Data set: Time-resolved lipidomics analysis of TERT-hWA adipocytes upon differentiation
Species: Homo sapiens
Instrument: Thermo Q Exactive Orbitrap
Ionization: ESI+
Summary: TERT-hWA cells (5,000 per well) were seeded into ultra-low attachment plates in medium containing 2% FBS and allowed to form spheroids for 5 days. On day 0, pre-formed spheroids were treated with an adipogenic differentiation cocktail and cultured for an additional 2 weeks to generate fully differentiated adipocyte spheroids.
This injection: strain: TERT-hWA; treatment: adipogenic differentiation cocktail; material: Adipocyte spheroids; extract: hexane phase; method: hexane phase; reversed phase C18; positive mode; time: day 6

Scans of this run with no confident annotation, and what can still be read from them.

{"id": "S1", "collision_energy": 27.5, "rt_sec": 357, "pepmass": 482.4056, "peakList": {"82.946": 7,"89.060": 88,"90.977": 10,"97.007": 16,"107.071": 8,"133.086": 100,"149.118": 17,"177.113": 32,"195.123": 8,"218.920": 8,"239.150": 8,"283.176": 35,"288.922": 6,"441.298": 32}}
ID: Likely formula C25H52O7 ([M+NH4]+, ion C25H56NO7+). Class: Organooxygen compounds.
Structure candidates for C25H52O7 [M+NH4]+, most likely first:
  0.27 CCCCCCCCCCCCCOCCOCCOCCOCCOCCOCCO
  0.08 CCCCCCCCCCCC(C)OCCOCCOCCOCCOCCOCCO (in silico)
  0.65 not listed

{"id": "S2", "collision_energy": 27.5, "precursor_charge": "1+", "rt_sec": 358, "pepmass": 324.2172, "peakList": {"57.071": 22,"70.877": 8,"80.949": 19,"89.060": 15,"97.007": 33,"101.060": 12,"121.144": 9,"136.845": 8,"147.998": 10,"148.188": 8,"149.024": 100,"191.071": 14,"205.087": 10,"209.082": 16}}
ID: Likely formula C18H26O4 ([M+NH4]+, ion C18H30NO4+). A better scan would help confirm this.

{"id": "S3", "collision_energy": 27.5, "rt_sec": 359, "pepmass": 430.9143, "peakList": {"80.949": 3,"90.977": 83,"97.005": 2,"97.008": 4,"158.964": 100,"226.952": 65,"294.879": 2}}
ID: Reads as salt cluster ion (C6H6O12Na7+).

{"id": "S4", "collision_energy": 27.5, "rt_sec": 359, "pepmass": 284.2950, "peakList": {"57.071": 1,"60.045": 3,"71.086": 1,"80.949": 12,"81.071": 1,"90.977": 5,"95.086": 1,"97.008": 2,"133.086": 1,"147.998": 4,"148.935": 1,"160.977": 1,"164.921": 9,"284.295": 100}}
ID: Low-mass fragments fit 81.071 C6H9+.

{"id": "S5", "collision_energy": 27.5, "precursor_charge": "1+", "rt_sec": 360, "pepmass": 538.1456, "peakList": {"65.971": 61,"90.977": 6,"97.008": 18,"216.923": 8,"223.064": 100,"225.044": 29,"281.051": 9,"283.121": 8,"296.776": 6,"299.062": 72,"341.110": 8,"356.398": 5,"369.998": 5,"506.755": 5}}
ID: Likely siloxane background ion.

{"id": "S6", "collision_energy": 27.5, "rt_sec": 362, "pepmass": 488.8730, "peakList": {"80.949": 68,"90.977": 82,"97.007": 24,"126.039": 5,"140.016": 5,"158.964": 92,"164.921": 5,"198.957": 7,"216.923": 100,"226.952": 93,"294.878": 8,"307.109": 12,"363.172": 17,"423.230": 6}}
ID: Likely inorganic or metal-containing ion.

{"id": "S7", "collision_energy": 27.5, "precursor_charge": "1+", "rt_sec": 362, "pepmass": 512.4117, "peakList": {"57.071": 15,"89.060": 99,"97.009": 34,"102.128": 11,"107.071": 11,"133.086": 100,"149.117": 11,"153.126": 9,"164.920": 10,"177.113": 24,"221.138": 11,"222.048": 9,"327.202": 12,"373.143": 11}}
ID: Low-mass fragments fit 149.117 C7H17O3+, 133.086 C6H13O3+, 107.071 C4H11O3+, 102.128 C6H16N+, 89.060 C4H9O2+. Possible markers: 133.086 (polyethylene glycol unit), 89.060 (polyethylene glycol unit).

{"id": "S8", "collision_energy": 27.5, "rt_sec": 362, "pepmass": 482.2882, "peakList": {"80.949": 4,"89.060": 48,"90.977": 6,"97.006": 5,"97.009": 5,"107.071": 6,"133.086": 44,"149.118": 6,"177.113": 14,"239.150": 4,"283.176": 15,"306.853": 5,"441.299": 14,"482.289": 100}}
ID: Ion formula probably C22H45NO8P+. This spectrum alone may not be enough to confirm it. The spectrum may be mixed.

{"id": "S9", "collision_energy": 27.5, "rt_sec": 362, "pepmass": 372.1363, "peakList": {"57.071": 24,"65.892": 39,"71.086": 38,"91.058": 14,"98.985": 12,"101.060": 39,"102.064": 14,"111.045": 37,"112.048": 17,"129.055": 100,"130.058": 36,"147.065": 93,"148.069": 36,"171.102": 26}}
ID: Low-mass fragments fit 171.102 C9H15O3+, 147.065 C6H11O4+, 129.055 C6H9O3+, 111.045 C6H7O2+, 101.060 C5H9O2+. Candidate ion formulas, none certain: C19H19FN3O4+ 0.08. The spectrum may be mixed.

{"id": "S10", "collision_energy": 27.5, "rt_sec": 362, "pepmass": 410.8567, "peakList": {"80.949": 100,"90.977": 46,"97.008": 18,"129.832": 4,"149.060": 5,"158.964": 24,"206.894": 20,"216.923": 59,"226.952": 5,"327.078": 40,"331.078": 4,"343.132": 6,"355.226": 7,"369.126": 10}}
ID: Reads as salt cluster ion (C4H4O8Cl2Na7+).

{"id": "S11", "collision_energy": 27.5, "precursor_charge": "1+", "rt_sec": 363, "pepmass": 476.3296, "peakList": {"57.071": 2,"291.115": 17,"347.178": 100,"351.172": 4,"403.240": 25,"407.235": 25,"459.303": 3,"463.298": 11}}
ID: Fragment formulas: 403.240 C24H36O3P+, 347.178 C20H28O3P+, 291.115 C16H20O3P+. Tentatively bis(2,4-ditert-butylphenyl) hydrogen phosphite, CC(C)(C)c1ccc(OP(O)Oc2ccc(C(C)(C)C)cc2C(C)(C)C)c(C(C)(C)C)c1 (C28H43O3P, [M+NH4]+). Class: Benzene and substituted derivatives.
Structure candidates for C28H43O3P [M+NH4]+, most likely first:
  0.57 bis(2,4-ditert-butylphenyl) hydrogen phosphite, CC(C)(C)c1ccc(OP(O)Oc2ccc(C(C)(C)C)cc2C(C)(C)C)c(C(C)(C)C)c1
  0.43 not listed

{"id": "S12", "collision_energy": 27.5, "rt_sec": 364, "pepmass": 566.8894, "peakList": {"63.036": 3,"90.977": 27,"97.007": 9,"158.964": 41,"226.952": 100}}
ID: Likely inorganic or metal-containing ion.

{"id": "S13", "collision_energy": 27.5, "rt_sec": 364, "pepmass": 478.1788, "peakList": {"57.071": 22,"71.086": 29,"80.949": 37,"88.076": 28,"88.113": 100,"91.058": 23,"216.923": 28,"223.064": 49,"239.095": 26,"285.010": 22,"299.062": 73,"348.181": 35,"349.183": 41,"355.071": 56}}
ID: Low-mass fragments fit 88.113 C5H14N+, 88.076 C4H10NO+. The spectrum may be mixed.

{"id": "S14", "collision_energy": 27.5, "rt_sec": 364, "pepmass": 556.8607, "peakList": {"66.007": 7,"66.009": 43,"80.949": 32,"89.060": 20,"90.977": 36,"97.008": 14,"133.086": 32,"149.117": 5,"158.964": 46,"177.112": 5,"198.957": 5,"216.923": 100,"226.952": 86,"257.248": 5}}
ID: Likely inorganic or metal-containing ion.

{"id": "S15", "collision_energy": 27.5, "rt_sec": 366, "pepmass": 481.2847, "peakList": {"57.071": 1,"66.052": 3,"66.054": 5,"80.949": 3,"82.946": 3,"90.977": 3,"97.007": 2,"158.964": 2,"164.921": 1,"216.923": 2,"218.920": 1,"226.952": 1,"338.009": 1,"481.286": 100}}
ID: Ion formula probably C28H43NaO3P+. Another ion of the same compound would help confirm this.

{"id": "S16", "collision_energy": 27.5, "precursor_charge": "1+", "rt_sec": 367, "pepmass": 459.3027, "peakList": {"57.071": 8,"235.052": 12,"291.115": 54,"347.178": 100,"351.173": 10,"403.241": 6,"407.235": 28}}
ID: Main product ions: 403.241 C24H36O3P+, 347.178 C20H28O3P+, 291.115 C16H20O3P+, 235.052 C12H12O3P+, 57.071 C4H9+. Tentatively bis(2,4-ditert-butylphenyl) hydrogen phosphite, CC(C)(C)c1ccc(OP(O)Oc2ccc(C(C)(C)C)cc2C(C)(C)C)c(C(C)(C)C)c1 (C28H43O3P, [M+H]+).
Structure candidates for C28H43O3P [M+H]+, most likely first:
  0.60 bis(2,4-ditert-butylphenyl) hydrogen phosphite, CC(C)(C)c1ccc(OP(O)Oc2ccc(C(C)(C)C)cc2C(C)(C)C)c(C(C)(C)C)c1
  0.40 not listed

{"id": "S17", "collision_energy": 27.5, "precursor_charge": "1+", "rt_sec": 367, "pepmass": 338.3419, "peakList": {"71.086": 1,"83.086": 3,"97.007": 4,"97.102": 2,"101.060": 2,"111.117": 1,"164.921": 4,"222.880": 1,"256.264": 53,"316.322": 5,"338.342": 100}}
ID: Likely formula C22H43NO ([M+H]+, ion C22H44NO+).
Structure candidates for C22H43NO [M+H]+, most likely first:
  0.11 N-cyclohexylhexadecanamide, CCCCCCCCCCCCCCCC(=O)NC1CCCCC1
  0.89 not listed

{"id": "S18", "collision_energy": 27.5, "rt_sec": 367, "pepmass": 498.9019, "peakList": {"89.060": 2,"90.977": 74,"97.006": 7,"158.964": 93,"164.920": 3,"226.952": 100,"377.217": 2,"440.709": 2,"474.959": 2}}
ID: Reads as salt cluster ion (C7H3O10F6Na6+).

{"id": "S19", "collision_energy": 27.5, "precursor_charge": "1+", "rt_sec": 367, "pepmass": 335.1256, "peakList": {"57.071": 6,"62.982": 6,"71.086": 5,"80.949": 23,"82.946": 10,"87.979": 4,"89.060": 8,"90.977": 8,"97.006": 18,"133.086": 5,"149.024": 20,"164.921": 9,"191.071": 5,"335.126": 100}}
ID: Composition C19H20NaO4+; not identified further. Another ion of the same compound would help confirm this.

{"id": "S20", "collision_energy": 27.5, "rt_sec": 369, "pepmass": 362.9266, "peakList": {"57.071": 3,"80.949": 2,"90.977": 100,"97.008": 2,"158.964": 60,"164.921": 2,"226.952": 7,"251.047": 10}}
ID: Reads as salt cluster ion (C5H5O10Na6+).

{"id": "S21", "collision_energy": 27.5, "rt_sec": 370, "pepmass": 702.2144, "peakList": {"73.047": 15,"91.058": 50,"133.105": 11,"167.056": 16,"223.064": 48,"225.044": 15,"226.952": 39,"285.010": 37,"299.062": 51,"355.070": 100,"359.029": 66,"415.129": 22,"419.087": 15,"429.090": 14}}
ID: Likely siloxane background ion.

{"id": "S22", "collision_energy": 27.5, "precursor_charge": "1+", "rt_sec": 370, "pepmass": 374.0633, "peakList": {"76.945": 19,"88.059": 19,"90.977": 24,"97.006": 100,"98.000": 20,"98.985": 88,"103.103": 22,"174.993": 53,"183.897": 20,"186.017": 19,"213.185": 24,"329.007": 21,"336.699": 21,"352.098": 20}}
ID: Likely inorganic or metal-containing ion. A better scan would help confirm this.

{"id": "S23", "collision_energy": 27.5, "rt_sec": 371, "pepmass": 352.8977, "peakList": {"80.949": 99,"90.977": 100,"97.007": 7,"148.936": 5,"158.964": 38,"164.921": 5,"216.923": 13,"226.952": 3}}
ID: Likely inorganic or metal-containing ion.

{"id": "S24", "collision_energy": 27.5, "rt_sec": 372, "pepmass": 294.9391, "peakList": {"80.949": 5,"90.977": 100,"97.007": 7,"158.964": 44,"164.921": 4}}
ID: Likely inorganic or metal-containing ion.

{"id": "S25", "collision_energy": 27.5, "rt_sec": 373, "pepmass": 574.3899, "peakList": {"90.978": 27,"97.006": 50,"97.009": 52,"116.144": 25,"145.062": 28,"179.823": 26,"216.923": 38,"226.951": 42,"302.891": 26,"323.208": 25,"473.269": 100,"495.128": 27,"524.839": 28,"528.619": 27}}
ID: Low-mass fragments fit 145.062 C5H9N2O3+, 116.144 C7H18N+.

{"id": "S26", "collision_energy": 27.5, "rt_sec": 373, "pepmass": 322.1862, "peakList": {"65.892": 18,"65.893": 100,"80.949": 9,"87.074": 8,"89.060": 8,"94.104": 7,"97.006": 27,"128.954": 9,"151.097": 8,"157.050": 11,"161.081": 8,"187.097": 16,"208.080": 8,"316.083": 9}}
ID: Ion formula probably C14H28NO7+. This spectrum alone may not be enough to confirm it. Much of the strong signal is not assigned to this ion.

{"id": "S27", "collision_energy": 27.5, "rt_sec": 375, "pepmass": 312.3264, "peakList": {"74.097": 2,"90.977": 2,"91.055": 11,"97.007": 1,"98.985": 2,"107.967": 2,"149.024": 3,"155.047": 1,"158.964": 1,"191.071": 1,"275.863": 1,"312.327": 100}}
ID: Low-mass fragments fit 91.055 C7H7+. Possible markers: 91.055 (benzyl or tropylium). Candidate ion formulas, none certain: C20H42NO+ 0.34. The spectrum may be mixed.

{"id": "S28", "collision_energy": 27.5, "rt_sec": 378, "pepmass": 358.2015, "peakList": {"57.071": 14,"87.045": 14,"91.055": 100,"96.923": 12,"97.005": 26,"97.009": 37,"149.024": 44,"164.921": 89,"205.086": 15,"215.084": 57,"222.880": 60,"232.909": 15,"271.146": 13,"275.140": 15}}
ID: Ion formula probably C21H28NO4+. This spectrum alone may not be enough to confirm it. Much of the strong signal is not assigned to this ion.

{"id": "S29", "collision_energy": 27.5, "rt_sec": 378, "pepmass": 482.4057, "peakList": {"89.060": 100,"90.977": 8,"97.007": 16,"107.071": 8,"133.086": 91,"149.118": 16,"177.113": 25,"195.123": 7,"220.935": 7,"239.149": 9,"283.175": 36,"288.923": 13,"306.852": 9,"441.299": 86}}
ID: Fragments: 283.175 C12H27O7+, 239.149 C10H23O6+, 149.118 C7H17O3+. Likely formula C25H52O7 ([M+NH4]+, ion C25H56NO7+). Class: Organooxygen compounds. The spectrum may be mixed.
Structure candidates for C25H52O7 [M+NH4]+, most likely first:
  0.27 CCCCCCCCCCCCCOCCOCCOCCOCCOCCOCCO
  0.08 CCCCCCCCCCCC(C)OCCOCCOCCOCCOCCOCCO (in silico)
  0.65 not listed
